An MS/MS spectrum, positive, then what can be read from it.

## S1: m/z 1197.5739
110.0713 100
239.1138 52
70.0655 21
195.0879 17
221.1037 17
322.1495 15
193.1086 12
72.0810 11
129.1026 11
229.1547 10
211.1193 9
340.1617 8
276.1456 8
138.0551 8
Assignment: Ion formula probably C55H81N12O18+. Elutes at 2.0 min.
Fragment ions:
  276.1456 C13H18N5O2+
  239.1138 C10H15N4O3+
  229.1547 C11H21N2O3+
  221.1037 C10H13N4O2+
  211.1193 C9H15N4O2+
  195.0879 C8H11N4O2+
  193.1086 C9H13N4O+
  138.0551 C7H8NO2+
  129.1026 C6H13N2O+
  110.0713 C5H8N3+
  72.0810 C4H10N+
  70.0655 C4H8N+

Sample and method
Source given for the study: environmental samples
Acquired on: Q Exactive
Preparation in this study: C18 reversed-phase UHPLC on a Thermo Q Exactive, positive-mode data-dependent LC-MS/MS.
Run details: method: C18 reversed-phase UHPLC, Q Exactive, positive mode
Data set: EMP 500 Metabolomics
Repository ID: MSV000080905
